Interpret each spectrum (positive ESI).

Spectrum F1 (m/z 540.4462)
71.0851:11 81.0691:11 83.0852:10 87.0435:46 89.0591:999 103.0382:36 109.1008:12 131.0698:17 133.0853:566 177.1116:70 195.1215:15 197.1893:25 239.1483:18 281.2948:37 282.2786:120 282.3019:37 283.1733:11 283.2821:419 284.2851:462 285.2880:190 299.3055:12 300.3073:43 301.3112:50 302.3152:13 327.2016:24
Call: C28H62NO8+; most likely C28H58O8 as [M+NH4]+. No structure assigned. This scan alone may not settle the call. Retention time: 990 s.
Peak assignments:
  87.0435 C4H7O2+
  282.2786 C18H36NO+
Structure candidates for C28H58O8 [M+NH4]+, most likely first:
  CCCCCCCCCCCCCCOCCOCCOCCOCCOCCOCCOCCO 48%
  none of these 52%

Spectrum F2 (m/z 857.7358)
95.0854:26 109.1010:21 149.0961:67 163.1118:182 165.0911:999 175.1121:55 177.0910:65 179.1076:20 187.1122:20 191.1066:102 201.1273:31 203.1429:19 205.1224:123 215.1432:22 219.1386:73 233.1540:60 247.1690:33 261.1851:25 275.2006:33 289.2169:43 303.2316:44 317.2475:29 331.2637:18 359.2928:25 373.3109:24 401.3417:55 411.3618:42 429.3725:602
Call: Best ion formula, uncertain: C58H97O4+. Another ion of the same compound would help confirm this. Retention time: 995 s.
Peak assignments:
  149.0961 C10H13O+
  163.1118 C11H15O+
  165.0911 C10H13O2+
  175.1121 C12H15O+
  177.0910 C11H13O2+
  191.1066 C12H15O2+
  205.1224 C13H17O2+
  233.1540 C15H21O2+
  289.2169 C19H29O2+
  303.2316 C20H31O2+
  401.3417 C27H45O2+
  411.3618 C29H47O+
  429.3725 C29H49O2+

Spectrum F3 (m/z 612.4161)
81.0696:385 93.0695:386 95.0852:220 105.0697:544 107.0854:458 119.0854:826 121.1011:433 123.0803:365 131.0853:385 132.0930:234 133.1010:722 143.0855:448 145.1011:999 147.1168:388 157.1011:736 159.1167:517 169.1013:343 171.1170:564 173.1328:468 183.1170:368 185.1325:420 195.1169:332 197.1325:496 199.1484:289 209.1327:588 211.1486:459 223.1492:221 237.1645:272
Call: Small ions: 173.1328 C13H17+, 171.1170 C13H15+, 169.1013 C13H13+, 159.1167 C12H15+, 157.1011 C12H13+, 147.1168 C11H15+, 145.1011 C11H13+, 143.0855 C11H11+, 133.1010 C10H13+, 131.0853 C10H11+, 123.0803 C8H11O+, 121.1011 C9H13+, 119.0854 C9H11+, 107.0854 C8H11+, 105.0697 C8H9+, 95.0852 C7H11+, 93.0695 C7H9+, 81.0696 C6H9+. Formula candidates: C39H54N3O3+ 0.26. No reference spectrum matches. Retention time: 996 s.

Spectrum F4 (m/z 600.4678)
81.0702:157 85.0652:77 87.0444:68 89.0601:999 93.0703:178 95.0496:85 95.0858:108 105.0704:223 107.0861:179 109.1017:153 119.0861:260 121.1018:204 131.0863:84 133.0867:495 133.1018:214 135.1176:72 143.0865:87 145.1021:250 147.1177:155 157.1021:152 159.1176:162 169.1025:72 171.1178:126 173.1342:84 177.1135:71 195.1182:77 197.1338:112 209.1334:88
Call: Likely Polidocanol, CCCCCCCCCCCCOCCOCCOCCOCCOCCOCCOCCOCCOCCO or a close isomer (C30H62O10, [M+NH4]+). This scan alone may not settle the call. Retention time: 988 s.
Peak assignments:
  81.0702 C6H9+
  85.0652 C5H9O+
  87.0444 C4H7O2+
  89.0601 C4H9O2+
  93.0703 C7H9+
  95.0496 C6H7O+
  95.0858 C7H11+
  105.0704 C8H9+
  107.0861 C8H11+
  109.1017 C8H13+
  119.0861 C9H11+
  121.1018 C9H13+
  133.1018 C10H13+
  135.1176 C10H15+
Structure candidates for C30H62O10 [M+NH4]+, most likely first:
  Polidocanol, CCCCCCCCCCCCOCCOCCOCCOCCOCCOCCOCCOCCOCCO 74%
  none of these 26%

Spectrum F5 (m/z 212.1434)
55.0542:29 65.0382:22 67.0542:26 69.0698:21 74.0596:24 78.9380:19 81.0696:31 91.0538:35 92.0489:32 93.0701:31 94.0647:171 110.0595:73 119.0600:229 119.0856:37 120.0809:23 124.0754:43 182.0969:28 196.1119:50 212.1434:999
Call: Best ion formula, uncertain: C15H18N+. Retention time: 997 s.
Peak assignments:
  55.0542 C4H7+
  65.0382 C5H5+
  67.0542 C5H7+
  69.0698 C5H9+
  81.0696 C6H9+
  91.0538 C7H7+
  92.0489 C6H6N+
  93.0701 C7H9+
  94.0647 C6H8N+
  119.0856 C9H11+ (C6H7N lost)
  120.0809 C8H10N+ (C7H8 lost)
  182.0969 C13H12N+ (C2H6 lost)
  196.1119 C14H14N+ (CH4 lost)
  212.1434 C15H18N+ precursor

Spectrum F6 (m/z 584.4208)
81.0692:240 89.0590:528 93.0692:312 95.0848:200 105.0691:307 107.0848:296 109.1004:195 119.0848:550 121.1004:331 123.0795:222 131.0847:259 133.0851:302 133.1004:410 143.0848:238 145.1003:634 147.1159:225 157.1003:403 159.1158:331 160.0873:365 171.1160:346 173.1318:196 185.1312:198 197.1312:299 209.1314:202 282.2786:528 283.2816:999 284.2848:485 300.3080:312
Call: Small ions: 173.1318 C13H17+, 171.1160 C13H15+, 157.1003 C12H13+, 145.1003 C11H13+, 143.0848 C11H11+, 133.1004 C10H13+, 131.0847 C10H11+, 121.1004 C9H13+, 119.0848 C9H11+, 109.1004 C8H13+, 107.0848 C8H11+, 105.0691 C8H9+, 95.0848 C7H11+, 93.0692 C7H9+, 89.0590 C4H9O2+, 81.0692 C6H9+. Formula: undetermined. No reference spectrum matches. Retention time: 988 s.

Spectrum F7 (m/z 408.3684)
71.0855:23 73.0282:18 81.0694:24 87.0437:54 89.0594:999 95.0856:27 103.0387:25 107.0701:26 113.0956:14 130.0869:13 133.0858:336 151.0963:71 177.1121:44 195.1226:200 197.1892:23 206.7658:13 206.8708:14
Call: [M+NH4]+ of C22H46O5; a weak lead is 2-[2-[2-(2-tetradecoxyethoxy)ethoxy]ethoxy]ethanol, CCCCCCCCCCCCCCOCCOCCOCCOCCO or something close to it. Class: Organooxygen compounds. Retention time: 1000 s.
Peak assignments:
  87.0437 C4H7O2+
  151.0963 C6H15O4+
  195.1226 C8H19O5+
Structure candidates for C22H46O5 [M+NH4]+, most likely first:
  2-[2-[2-(2-tetradecoxyethoxy)ethoxy]ethoxy]ethanol, CCCCCCCCCCCCCCOCCOCCOCCOCCO 65%
  none of these 35%

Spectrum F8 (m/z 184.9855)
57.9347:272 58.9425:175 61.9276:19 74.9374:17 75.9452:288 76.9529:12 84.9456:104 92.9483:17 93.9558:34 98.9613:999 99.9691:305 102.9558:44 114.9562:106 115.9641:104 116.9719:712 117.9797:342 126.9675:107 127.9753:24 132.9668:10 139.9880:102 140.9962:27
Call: Likely inorganic or metal-containing ion. Retention time: 997 s.

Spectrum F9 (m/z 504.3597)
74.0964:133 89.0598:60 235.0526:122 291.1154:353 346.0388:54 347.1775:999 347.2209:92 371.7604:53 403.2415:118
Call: Small ions: 89.0598 C4H9O2+, 74.0964 C4H12N+. Formula: undetermined. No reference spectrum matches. Retention time: 999 s.

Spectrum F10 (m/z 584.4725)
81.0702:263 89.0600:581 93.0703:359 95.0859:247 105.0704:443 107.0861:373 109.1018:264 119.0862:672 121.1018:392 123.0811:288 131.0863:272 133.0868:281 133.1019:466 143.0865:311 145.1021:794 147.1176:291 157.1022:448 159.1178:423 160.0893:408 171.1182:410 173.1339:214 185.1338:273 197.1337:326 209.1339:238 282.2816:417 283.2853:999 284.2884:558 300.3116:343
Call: Ion formula C30H66NO9+; adduct and structure open. This scan alone may not settle the call. Retention time: 988 s.

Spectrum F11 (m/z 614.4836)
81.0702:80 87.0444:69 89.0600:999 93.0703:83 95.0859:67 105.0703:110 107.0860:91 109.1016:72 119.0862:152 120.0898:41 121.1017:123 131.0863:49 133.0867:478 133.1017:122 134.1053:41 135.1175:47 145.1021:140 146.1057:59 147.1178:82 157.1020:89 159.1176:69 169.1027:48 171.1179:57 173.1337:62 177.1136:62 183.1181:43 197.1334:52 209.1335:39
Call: C31H68NO10+; most likely C31H64O10 as [M+NH4]+. No structure assigned. Retention time: 999 s.
Peak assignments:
  81.0702 C6H9+
  87.0444 C4H7O2+
  89.0600 C4H9O2+
  93.0703 C7H9+
  95.0859 C7H11+
  105.0703 C8H9+
  107.0860 C8H11+
  109.1016 C8H13+
  119.0862 C9H11+
  121.1017 C9H13+
  131.0863 C10H11+
  133.1017 C10H13+
  135.1175 C10H15+
Structure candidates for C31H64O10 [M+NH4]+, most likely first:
  CCCCCCCCCCCCCOCCOCCOCCOCCOCCOCCOCCOCCOCCO 21%
  none of these 79%

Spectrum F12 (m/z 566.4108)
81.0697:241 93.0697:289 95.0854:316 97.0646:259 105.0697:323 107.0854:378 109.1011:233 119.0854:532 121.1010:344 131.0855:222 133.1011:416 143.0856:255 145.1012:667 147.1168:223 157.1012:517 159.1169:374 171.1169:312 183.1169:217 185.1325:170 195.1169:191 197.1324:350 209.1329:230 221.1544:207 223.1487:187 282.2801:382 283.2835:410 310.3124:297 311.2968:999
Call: Small ions: 171.1169 C13H15+, 159.1169 C12H15+, 157.1012 C12H13+, 147.1168 C11H15+, 145.1012 C11H13+, 143.0856 C11H11+, 133.1011 C10H13+, 131.0855 C10H11+, 121.1010 C9H13+, 119.0854 C9H11+, 109.1011 C8H13+, 107.0854 C8H11+, 105.0697 C8H9+, 97.0646 C6H9O+, 95.0854 C7H11+, 93.0697 C7H9+, 81.0697 C6H9+. Formula: undetermined. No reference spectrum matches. Retention time: 1000 s.

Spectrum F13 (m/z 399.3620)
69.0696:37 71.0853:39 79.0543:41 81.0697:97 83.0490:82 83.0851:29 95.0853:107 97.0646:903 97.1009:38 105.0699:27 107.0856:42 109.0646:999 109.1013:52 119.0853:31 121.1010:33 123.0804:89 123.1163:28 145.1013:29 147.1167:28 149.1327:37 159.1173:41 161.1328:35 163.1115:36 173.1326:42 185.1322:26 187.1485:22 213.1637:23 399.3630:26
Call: [M+H]+ of C28H46O; best candidate, uncertain: campest-4-en-3-one, CC(C)C(C)CCC(C)C1CCC2C3CCC4=CC(=O)CCC4(C)C3CCC12C. Class: Steroids and steroid derivatives. Retention time: 999 s.
Peak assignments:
  79.0543 C6H7+
  81.0697 C6H9+
  83.0490 C5H7O+
  95.0853 C7H11+
  97.0646 C6H9O+
  107.0856 C8H11+
  109.0646 C7H9O+
  109.1013 C8H13+
  123.0804 C8H11O+
  159.1173 C12H15+
  173.1326 C13H17+
  399.3630 C28H47O+ precursor
Structure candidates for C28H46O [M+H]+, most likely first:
  campest-4-en-3-one, CC(C)C(C)CCC(C)C1CCC2C3CCC4=CC(=O)CCC4(C)C3CCC12C 69%
  CCC(C)CCCC(C)C1CCC2C3CCC4=CC(=O)CCC4(C)C3CCC12C 3%
  none of these 28%

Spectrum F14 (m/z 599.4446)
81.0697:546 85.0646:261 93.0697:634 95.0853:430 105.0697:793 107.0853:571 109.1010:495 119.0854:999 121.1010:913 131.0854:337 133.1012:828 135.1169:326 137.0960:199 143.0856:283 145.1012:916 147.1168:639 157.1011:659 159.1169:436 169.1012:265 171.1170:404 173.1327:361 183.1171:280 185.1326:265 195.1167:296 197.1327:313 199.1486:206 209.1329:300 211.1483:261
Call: Small ions: 173.1327 C13H17+, 171.1170 C13H15+, 169.1012 C13H13+, 159.1169 C12H15+, 157.1011 C12H13+, 147.1168 C11H15+, 145.1012 C11H13+, 143.0856 C11H11+, 137.0960 C9H13O+, 135.1169 C10H15+, 133.1012 C10H13+, 131.0854 C10H11+, 121.1010 C9H13+, 119.0854 C9H11+, 109.1010 C8H13+, 107.0853 C8H11+, 105.0697 C8H9+, 95.0853 C7H11+, 93.0697 C7H9+, 85.0646 C5H9O+, 81.0697 C6H9+. Formula candidates: C34H64O6P+ 0.27; C41H59O3+ 0.23. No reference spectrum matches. Retention time: 998 s.

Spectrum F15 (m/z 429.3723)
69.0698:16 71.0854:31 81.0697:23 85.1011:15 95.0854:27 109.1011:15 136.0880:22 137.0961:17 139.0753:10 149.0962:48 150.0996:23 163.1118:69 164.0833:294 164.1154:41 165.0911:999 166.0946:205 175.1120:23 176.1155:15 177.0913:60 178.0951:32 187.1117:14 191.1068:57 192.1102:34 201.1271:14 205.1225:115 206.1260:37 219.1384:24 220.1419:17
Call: C29H49O2+; most likely C29H48O2 as [M+H]+. No structure assigned. Class: Prenol lipids. Retention time: 989 s.
Peak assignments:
  149.0962 C10H13O+
  163.1118 C11H15O+
  164.0833 C10H12O2+•
  165.0911 C10H13O2+
  177.0913 C11H13O2+
  191.1068 C12H15O2+
  205.1225 C13H17O2+
Structure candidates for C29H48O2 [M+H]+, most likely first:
  Cc1c(C)c2c(c(C)c1O)C=CC(C)(CCCC(C)CCCC(C)CCCC(C)C)O2 13%
  C=C(C)C(CCC(C)CCCC(C)C)CCC1(C)CCc2c(C)c(O)c(C)c(C)c2O1 3%
  none of these 84%

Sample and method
Organism: Piper
Acquired on: Orbitrap ID-X
Preparation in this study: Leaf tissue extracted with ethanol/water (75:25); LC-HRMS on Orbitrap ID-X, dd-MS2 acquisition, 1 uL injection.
Run details: material: leaf; method: LC-HRMS Orbitrap ID-X, dd-MS2, 1 uL injection; extract: ethanol/water 75:25
Dataset: Piper Plants LC-HRMS Screening
Tags: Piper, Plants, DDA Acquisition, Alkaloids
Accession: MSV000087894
